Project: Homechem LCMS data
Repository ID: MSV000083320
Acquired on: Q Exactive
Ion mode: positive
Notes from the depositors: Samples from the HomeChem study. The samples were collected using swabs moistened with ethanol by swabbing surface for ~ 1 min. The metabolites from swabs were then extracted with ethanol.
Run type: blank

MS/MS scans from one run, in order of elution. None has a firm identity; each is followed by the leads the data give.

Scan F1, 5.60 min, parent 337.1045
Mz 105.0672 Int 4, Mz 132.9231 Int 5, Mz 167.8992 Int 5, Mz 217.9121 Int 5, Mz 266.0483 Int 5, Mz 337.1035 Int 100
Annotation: Ion formula probably C18H18NaO5+. This scan alone may not settle the call.

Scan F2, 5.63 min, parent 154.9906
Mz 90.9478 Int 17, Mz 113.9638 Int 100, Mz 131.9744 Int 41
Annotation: Reads as inorganic or metal-containing ion.

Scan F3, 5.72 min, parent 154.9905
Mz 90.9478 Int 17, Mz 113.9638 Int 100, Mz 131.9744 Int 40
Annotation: Likely iron adduct ion: FeC4H7N2O+.

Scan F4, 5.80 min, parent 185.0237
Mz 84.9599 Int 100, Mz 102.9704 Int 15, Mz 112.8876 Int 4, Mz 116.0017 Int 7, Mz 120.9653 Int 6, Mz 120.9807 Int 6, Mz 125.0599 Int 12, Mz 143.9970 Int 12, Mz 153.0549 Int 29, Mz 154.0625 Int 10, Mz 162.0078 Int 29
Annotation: Likely calcium adduct ion: CaC5H9N2O3+.

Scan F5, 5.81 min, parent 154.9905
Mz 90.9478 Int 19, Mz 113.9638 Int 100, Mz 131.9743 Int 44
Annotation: Reads as inorganic or metal-containing ion.

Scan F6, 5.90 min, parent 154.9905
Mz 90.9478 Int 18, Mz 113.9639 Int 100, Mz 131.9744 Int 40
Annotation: Likely iron adduct ion: FeC4H7N2O+.

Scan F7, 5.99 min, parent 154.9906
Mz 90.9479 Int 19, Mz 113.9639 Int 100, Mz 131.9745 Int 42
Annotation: Reads as inorganic or metal-containing ion.

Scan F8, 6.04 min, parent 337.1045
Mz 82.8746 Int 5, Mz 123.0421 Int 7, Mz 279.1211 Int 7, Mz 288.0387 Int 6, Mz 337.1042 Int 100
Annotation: Ion formula probably C18H18NaO5+.
